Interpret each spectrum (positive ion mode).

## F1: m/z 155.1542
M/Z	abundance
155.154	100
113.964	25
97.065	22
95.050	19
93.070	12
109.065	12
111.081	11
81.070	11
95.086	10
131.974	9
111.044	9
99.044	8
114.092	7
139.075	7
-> By mass alone: 95.086 C7H11+, 81.070 C6H9+. Observed at 1.2 min.

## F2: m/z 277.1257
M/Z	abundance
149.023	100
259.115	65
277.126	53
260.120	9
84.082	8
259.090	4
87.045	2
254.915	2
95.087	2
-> Neutral losses: H2O to 259.115. Best ion formula, uncertain: C10H22NaO7+. This scan alone may not settle the call. Observed at 1.3 min.

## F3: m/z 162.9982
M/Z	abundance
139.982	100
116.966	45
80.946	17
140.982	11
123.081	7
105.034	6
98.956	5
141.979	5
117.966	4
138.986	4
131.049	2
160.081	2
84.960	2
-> Likely inorganic or metal-containing ion. Estimated probability 0.80. Observed at 1.3 min.

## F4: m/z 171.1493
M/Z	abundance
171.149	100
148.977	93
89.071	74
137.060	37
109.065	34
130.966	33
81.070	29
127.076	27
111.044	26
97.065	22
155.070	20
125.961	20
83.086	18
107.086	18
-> Best ion formula, uncertain: C9H19N2O+. Some main peaks are unassigned, so the spectrum may be mixed. Observed at 1.3 min.

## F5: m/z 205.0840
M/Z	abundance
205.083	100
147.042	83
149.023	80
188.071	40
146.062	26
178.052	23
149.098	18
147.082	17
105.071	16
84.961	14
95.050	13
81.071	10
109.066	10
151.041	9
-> Best ion formula, uncertain: C10H14NaO3+. This scan alone may not settle the call. Observed at 1.3 min.

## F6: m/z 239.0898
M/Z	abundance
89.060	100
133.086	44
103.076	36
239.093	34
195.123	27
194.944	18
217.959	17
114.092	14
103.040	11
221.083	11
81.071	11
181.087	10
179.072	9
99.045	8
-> C10H16NaO5+; most likely C10H16O5 as [M+Na]+. No structure assigned. This scan alone may not settle the call. Estimated probability 0.87. Observed at 1.3 min.

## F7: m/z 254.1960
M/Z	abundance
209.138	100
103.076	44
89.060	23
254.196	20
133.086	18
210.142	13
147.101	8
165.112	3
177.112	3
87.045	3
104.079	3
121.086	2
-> Neutral losses: C2H7N to 209.138. Fragment formulas: 209.138 C9H21O5+, 103.076 C5H11O2+. C11H28NO5+; most likely C11H24O5 as [M+NH4]+. No structure assigned. Likely class: Organooxygen compounds. Estimated probability 0.78. Observed at 1.3 min.
Possible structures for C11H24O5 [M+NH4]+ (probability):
1-[2-[2-(2-ethoxyethoxy)ethoxy]ethoxy]-2-methoxyethane, CCOCCOCCOCCOCCOC, p=0.21
other, p=0.79

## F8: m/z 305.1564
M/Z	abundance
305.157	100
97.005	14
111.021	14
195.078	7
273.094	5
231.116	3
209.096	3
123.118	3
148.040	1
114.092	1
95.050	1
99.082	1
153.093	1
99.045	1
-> [M+Na]+ of C12H26O7; best candidate, uncertain: Hexaethylene glycol, OCCOCCOCCOCCOCCOCCO. Another ion of the same compound would help confirm this. Estimated probability 0.61. Observed at 1.4 min.

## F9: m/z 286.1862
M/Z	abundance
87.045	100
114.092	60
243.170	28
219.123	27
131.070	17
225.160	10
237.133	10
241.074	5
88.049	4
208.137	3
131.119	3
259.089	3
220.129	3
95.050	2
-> Best ion formula, uncertain: C11H28NO7+. Estimated probability 0.71. Observed at 1.4 min.

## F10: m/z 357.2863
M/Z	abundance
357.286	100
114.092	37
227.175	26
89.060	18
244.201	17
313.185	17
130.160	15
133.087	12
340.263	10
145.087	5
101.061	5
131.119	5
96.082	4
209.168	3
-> C18H37N4O3+; most likely C18H36N4O3 as [M+H]+. No structure assigned. Estimated probability 0.77. Observed at 1.4 min.

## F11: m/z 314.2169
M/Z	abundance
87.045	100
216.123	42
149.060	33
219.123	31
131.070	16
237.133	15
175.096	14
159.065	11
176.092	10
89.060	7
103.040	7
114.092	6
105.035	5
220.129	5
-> Best ion formula, uncertain: C13H32NO7+. The call may need more than this one scan. Estimated probability 0.67. Observed at 1.4 min.

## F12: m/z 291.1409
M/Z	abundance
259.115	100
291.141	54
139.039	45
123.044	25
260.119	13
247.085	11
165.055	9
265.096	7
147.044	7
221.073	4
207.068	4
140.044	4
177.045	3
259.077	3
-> Neutral losses: CH4O to 259.115. Best ion formula, uncertain: C11H24NaO7+. Another ion of the same compound would help confirm this. Estimated probability 0.69. Observed at 1.4 min.

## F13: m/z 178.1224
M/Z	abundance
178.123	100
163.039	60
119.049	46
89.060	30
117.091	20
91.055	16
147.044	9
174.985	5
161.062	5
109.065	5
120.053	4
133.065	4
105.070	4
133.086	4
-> Neutral losses: C3H9N to 119.049. Assigned ions: 133.065 C9H9O+, 119.049 C8H7O+, 109.065 C7H9O+, 91.055 C7H7+. Best ion formula, uncertain: C11H16NO+. Observed at 1.4 min.

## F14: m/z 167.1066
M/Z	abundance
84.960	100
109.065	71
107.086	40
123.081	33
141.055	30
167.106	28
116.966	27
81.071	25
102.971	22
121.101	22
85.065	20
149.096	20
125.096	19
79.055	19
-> Neutral losses: H2O to 149.096, C2H2O to 125.096, CH2O2 to 121.101, C2H4O2 to 107.086. C10H15O2+; most likely C10H14O2 as [M+H]+. No structure assigned. Estimated probability 0.90. Observed at 1.4 min.

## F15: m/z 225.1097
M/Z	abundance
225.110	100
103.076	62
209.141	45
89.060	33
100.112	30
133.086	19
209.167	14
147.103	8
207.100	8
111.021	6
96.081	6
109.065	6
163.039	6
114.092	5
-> Neutral losses: H2O to 207.100. C10H18NaO4+; most likely C10H18O4 as [M+Na]+. No structure assigned. Estimated probability 0.74. Observed at 1.5 min.

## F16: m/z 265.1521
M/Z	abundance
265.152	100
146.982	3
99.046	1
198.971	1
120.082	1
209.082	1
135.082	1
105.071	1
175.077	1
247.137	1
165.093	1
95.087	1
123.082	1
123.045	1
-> Composition C12H22N2NaO3+; not identified further. Another ion of the same compound would help confirm this. Observed at 1.5 min.

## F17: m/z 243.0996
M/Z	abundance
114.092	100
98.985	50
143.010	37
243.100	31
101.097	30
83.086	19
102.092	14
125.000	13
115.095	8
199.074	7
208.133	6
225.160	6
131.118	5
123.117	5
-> Composition C8H20O6P+; not identified further. Estimated probability 1.00. Observed at 1.5 min.

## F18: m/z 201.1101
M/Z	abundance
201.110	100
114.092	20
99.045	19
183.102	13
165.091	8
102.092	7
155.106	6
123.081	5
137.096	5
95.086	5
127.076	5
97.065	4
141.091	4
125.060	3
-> Composition C8H18NaO4+; not identified further. Another ion of the same compound would help confirm this. Observed at 1.5 min.

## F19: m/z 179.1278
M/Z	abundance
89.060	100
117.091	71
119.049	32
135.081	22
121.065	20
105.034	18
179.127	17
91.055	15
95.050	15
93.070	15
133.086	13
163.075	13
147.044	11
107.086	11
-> Tentatively 2-[2-(2-Ethoxyethoxy)ethoxy]ethanol, CCOCCOCCOCCO or a related isomer (C8H18O4, [M+H]+). Likely class: Organooxygen compounds. Estimated probability 0.53. Observed at 1.5 min.
Possible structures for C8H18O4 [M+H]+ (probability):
2-[2-(2-Ethoxyethoxy)ethoxy]ethanol, CCOCCOCCOCCO, p=0.26
other, p=0.74

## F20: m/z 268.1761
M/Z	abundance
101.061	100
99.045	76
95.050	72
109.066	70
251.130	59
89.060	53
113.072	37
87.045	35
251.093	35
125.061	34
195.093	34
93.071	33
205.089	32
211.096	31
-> Best ion formula, uncertain: C11H26NO6+. This scan alone may not settle the call. Observed at 1.5 min.

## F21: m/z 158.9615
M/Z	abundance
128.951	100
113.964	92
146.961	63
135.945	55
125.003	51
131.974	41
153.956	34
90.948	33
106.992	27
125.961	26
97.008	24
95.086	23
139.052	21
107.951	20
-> Likely inorganic or metal-containing ion. Estimated probability 0.80. Observed at 1.5 min.

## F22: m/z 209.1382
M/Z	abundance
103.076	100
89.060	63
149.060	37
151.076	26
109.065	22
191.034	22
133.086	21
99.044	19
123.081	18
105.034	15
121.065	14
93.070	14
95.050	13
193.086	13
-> [M+H]+ of C9H20O5; best candidate, uncertain: COCCOCCOCCOCCO. Estimated probability 0.54. Observed at 1.6 min.
Possible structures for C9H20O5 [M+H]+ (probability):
COCCOCCOCCOCCO, p=0.54
other, p=0.46

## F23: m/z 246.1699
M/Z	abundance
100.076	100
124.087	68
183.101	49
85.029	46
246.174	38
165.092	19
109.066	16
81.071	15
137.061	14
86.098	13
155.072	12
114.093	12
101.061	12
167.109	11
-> Composition C12H24NO4+; not identified further. This scan alone may not settle the call. Estimated probability 0.98. Observed at 1.6 min.

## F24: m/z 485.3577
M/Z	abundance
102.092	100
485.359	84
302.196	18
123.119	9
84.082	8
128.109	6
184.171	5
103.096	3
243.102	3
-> C26H49N2O6+; most likely C26H48N2O6 as [M+H]+. No structure assigned. This scan alone may not settle the call. Estimated probability 0.89. Observed at 1.6 min.
Possible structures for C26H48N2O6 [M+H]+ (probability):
CC1(C)CC(OC(=O)CCC(=O)OC2CC(C)(C)N(CCO)C(C)(C)C2)CC(C)(C)N1CCO, p=0.40
CCON1C(C)(C)CC(OC(=O)CCC(=O)OC2CC(C)(C)N(OCC)C(C)(C)C2)CC1(C)C, p=0.04
other, p=0.56

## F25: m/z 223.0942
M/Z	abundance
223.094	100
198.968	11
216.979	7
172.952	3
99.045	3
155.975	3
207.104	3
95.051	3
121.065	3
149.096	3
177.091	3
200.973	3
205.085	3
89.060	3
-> Peaks explained: 149.096 C10H13O+, 121.065 C8H9O+, 99.045 C5H7O2+, 89.060 C4H9O2+. C10H16NaO4+; most likely C10H16O4 as [M+Na]+. No structure assigned. Observed at 1.6 min.

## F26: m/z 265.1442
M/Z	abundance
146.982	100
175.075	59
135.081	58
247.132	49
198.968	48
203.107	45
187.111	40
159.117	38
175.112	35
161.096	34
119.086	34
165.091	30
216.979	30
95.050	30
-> Neutral losses: C6H10O4 to 119.086. By mass alone: 159.117 C12H15+, 135.081 C9H11O+, 119.086 C9H11+, 95.050 C6H7O+. Observed at 1.6 min.

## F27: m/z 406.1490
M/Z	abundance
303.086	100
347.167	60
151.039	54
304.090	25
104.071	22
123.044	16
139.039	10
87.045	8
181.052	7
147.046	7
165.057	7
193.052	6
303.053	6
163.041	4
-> Peaks explained: 303.086 C16H15O6+, 151.039 C8H7O3+. C20H24NO8+; most likely C20H23NO8 as [M+H]+. No structure assigned. Estimated probability 0.75. Observed at 1.6 min.
Possible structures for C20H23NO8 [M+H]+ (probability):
O=C(O)CCCNCc1c(O)cc(O)c2c1OC(c1ccc(O)c(O)c1)C(O)C2 (in silico), p=0.14
other, p=0.86

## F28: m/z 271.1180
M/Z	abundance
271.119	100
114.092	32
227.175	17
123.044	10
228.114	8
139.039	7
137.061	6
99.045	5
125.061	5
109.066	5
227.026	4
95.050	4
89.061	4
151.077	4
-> Neutral losses: C6H10O4 to 125.061, C6H10O5 to 109.066. By mass alone: 139.039 C7H7O3+, 123.044 C7H7O2+, 114.092 C6H12NO+. Observed at 1.6 min.

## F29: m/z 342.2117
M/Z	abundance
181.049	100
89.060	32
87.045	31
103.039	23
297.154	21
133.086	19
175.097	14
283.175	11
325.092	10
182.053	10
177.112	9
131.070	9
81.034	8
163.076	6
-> Neutral losses: C2H7N to 297.154. Best ion formula, uncertain: C14H32NO8+. Estimated probability 0.67. Observed at 1.6 min.

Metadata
Source given for the study: environmental samples
MS platform: Q Exactive
Preparation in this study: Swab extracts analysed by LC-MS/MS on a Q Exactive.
Study design: The design compares surface locations and body sites by untargeted metabolomics.
Run details: material: car surface swab; area: Driver
Study: MS Human habitat Group 3
